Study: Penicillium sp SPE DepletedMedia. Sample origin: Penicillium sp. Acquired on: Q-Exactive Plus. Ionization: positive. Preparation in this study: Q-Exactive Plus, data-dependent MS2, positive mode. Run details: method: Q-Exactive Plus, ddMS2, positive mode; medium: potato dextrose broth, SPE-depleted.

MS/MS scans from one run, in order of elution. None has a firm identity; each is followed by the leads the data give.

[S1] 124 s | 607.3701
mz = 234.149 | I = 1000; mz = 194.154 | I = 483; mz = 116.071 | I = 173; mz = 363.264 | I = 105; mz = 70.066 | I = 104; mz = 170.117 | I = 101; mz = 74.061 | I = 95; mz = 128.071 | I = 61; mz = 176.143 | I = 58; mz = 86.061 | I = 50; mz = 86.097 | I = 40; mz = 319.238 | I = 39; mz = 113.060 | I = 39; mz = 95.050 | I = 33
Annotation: Small ions: 116.071 C5H10NO2+, 86.061 C4H8NO+, 74.061 C3H8NO+, 70.066 C4H8N+.

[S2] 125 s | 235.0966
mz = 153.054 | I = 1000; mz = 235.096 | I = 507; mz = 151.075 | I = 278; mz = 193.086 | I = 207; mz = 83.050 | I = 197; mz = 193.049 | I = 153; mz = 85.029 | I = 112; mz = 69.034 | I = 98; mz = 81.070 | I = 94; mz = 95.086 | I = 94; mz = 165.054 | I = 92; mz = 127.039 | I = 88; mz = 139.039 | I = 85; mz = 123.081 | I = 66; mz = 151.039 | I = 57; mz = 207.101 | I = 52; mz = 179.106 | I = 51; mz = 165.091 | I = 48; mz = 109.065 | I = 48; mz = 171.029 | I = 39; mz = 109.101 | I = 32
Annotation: Small ions: 127.039 C6H7O3+, 123.081 C8H11O+, 95.086 C7H11+, 85.029 C4H5O2+, 83.050 C5H7O+, 81.070 C6H9+, 69.034 C4H5O+.

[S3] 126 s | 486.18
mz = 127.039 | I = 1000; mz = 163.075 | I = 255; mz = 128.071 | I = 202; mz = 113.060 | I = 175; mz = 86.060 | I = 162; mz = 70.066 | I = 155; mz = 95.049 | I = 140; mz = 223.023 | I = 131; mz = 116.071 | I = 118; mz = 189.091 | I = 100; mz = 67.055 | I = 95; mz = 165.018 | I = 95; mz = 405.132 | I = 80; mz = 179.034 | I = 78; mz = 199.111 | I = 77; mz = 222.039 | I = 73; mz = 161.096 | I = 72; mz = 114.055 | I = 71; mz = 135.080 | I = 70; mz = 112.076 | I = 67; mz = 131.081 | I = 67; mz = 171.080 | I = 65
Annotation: Small ions: 116.071 C5H10NO2+, 114.055 C5H8NO2+, 113.060 C6H9O2+, 112.076 C6H10NO+, 95.049 C6H7O+, 86.060 C4H8NO+, 70.066 C4H8N+, 67.055 C5H7+.

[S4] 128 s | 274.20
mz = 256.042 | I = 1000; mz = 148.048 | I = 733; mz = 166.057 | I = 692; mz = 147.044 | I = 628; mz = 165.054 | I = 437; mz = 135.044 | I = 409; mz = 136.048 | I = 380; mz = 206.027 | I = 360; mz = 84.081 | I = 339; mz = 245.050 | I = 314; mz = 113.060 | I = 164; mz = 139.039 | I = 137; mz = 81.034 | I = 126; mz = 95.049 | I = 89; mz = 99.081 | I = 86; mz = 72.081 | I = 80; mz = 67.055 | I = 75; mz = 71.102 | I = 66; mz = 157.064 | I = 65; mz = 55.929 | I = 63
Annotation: Small ions: 113.060 C6H9O2+, 99.081 C6H11O+, 84.081 C5H10N+, 72.081 C4H10N+, 67.055 C5H7+.

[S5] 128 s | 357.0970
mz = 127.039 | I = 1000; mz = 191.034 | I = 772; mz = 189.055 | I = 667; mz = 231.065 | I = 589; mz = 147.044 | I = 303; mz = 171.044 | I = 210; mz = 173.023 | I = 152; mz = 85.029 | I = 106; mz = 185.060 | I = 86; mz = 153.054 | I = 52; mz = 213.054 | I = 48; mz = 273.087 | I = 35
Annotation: Small ions: 127.039 C6H7O3+, 85.029 C4H5O2+.

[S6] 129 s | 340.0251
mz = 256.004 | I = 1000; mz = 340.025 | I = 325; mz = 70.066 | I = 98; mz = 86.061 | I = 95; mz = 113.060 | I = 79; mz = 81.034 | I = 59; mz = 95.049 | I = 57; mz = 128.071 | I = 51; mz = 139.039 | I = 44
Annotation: Small ions: 113.060 C6H9O2+, 95.049 C6H7O+, 86.061 C4H8NO+, 81.034 C5H5O+, 70.066 C4H8N+.

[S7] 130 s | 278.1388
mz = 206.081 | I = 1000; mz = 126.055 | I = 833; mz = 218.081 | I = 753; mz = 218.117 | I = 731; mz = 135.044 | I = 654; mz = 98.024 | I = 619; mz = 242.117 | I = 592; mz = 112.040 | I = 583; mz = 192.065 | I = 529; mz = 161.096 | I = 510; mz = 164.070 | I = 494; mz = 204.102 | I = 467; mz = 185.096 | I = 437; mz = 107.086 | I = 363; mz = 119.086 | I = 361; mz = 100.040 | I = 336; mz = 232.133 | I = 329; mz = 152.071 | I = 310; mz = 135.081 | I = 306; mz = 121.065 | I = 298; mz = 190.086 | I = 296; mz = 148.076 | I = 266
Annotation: Small ions: 135.081 C9H11O+, 126.055 C6H8NO2+, 121.065 C8H9O+, 119.086 C9H11+, 112.040 C5H6NO2+, 107.086 C8H11+, 100.040 C4H6NO2+, 98.024 C4H4NO2+.

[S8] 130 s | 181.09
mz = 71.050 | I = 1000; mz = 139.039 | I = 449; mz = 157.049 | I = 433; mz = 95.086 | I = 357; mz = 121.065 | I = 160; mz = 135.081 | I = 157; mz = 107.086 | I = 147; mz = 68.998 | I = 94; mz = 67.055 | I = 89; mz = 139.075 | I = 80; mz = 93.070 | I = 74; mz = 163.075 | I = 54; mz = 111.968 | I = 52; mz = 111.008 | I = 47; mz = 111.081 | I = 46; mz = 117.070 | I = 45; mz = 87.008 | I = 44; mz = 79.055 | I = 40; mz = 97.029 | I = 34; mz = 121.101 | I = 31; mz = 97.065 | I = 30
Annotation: Not annotated.

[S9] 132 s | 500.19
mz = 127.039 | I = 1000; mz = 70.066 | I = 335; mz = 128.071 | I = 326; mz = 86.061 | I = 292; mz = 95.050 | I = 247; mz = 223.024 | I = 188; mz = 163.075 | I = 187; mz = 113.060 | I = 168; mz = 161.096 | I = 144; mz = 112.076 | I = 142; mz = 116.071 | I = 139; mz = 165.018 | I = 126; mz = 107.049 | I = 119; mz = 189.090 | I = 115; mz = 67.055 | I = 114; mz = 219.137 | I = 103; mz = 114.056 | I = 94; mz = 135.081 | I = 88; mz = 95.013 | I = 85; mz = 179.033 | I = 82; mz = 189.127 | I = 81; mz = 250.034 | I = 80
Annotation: Small ions: 135.081 C9H11O+, 128.071 C6H10NO2+, 127.039 C6H7O3+, 116.071 C5H10NO2+, 114.056 C5H8NO2+, 113.060 C6H9O2+, 112.076 C6H10NO+, 107.049 C7H7O+, 95.050 C6H7O+, 95.013 C5H3O2+, 86.061 C4H8NO+, 70.066 C4H8N+, 67.055 C5H7+.

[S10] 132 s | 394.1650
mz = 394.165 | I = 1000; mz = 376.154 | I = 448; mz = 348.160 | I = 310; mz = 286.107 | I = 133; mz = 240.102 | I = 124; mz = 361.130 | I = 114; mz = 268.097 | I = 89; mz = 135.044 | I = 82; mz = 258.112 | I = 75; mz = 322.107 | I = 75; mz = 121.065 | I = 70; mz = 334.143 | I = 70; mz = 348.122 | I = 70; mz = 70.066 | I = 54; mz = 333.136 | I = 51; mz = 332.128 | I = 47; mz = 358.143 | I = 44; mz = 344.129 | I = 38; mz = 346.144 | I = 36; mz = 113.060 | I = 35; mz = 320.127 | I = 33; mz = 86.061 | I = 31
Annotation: Small ions: 121.065 C8H9O+, 113.060 C6H9O2+, 86.061 C4H8NO+, 70.066 C4H8N+.

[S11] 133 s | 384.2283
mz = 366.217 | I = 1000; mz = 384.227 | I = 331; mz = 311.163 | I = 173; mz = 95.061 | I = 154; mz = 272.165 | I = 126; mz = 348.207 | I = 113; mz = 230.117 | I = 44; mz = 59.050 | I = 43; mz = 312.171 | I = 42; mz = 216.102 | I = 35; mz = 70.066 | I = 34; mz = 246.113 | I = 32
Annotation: Small ions: 95.061 C5H7N2+.

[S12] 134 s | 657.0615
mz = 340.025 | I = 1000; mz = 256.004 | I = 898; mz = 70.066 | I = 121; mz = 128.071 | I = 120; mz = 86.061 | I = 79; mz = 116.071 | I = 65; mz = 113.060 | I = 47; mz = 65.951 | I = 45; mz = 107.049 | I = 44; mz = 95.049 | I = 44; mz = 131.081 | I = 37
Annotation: Small ions: 128.071 C6H10NO2+, 116.071 C5H10NO2+, 86.061 C4H8NO+, 70.066 C4H8N+.

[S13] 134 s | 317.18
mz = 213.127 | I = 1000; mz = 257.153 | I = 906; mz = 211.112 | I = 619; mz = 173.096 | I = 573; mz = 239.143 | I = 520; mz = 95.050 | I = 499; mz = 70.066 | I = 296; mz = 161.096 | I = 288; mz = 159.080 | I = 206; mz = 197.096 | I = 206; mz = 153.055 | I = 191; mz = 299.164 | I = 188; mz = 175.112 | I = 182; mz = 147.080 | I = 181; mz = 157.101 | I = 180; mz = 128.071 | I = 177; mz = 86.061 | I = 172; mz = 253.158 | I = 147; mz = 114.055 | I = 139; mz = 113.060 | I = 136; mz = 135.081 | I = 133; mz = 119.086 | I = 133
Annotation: Small ions: 128.071 C6H10NO2+, 119.086 C9H11+, 114.055 C5H8NO2+, 113.060 C6H9O2+, 95.050 C6H7O+, 86.061 C4H8NO+, 70.066 C4H8N+.

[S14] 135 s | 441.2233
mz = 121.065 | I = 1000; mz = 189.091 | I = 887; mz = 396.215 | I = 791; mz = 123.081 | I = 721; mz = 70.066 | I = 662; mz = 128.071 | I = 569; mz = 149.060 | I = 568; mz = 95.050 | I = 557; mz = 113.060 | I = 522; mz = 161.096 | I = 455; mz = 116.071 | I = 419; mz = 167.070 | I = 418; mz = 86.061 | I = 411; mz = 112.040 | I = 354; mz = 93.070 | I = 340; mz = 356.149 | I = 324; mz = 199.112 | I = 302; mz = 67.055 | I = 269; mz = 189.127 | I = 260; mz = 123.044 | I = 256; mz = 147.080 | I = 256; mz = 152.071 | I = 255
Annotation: Small ions: 152.071 C8H10NO2+, 128.071 C6H10NO2+, 123.081 C8H11O+, 121.065 C8H9O+, 116.071 C5H10NO2+, 113.060 C6H9O2+, 112.040 C5H6NO2+, 95.050 C6H7O+, 93.070 C7H9+, 86.061 C4H8NO+, 70.066 C4H8N+, 67.055 C5H7+.

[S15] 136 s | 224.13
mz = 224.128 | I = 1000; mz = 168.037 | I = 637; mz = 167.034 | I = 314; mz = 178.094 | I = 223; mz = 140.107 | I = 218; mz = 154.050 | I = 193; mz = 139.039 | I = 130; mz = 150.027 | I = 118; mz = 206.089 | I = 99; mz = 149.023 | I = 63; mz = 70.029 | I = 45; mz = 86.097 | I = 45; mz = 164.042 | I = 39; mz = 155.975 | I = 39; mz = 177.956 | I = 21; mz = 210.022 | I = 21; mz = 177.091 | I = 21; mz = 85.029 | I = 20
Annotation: Small ions: 86.097 C5H12N+, 70.029 C3H4NO+.

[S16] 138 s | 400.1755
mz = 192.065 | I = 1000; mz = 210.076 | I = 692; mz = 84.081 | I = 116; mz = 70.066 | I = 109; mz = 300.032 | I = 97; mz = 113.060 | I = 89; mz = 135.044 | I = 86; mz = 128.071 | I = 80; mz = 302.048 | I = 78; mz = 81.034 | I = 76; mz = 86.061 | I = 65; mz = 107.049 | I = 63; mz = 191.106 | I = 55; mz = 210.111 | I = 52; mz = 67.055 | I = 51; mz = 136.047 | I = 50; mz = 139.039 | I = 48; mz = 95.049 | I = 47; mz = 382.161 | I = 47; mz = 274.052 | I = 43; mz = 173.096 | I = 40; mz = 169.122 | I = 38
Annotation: Small ions: 128.071 C6H10NO2+, 113.060 C6H9O2+, 107.049 C7H7O+, 86.061 C4H8NO+, 84.081 C5H10N+, 81.034 C5H5O+, 70.066 C4H8N+, 67.055 C5H7+.

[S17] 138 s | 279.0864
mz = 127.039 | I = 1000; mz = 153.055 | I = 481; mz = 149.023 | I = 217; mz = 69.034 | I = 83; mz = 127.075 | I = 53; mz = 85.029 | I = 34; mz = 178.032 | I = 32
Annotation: Small ions: 127.039 C6H7O3+, 69.034 C4H5O+.

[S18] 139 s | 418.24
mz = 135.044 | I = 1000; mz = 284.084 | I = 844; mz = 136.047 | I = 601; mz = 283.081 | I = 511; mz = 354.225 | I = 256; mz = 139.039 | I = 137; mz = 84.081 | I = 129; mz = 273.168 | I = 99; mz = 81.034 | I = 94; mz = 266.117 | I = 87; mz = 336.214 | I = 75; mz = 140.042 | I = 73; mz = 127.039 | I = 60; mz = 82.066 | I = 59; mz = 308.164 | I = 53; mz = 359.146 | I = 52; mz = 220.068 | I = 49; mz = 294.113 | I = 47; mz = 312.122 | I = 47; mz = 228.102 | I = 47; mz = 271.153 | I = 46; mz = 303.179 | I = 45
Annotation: Small ions: 127.039 C6H7O3+, 84.081 C5H10N+, 82.066 C5H8N+, 81.034 C5H5O+.

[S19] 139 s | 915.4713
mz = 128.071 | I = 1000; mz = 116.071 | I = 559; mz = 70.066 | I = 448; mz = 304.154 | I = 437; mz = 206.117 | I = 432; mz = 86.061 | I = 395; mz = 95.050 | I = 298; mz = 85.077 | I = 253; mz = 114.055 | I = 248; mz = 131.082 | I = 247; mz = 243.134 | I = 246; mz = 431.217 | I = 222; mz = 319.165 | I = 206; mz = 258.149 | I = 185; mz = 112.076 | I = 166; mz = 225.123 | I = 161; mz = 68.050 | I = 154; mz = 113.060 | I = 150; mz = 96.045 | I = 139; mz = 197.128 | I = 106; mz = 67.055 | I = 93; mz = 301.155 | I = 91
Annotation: Small ions: 131.082 C5H11N2O2+, 128.071 C6H10NO2+, 116.071 C5H10NO2+, 114.055 C5H8NO2+, 113.060 C6H9O2+, 112.076 C6H10NO+, 96.045 C5H6NO+, 95.050 C6H7O+, 86.061 C4H8NO+, 85.077 C4H9N2+, 70.066 C4H8N+, 68.050 C4H6N+, 67.055 C5H7+.

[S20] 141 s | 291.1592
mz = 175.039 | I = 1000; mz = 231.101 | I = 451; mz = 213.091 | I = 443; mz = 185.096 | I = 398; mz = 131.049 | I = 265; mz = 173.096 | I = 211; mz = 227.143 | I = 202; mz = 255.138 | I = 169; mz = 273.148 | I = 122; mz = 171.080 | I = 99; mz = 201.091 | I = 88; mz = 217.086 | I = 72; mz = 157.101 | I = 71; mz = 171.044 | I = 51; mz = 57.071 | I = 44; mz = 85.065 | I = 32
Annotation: Unknown.

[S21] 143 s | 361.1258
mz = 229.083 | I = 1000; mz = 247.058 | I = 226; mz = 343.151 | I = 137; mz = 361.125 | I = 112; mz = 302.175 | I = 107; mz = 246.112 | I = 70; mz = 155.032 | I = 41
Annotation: Not annotated.

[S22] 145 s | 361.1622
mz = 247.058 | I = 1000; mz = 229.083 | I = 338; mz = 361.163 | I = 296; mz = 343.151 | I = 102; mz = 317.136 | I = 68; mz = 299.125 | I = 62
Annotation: Not annotated.
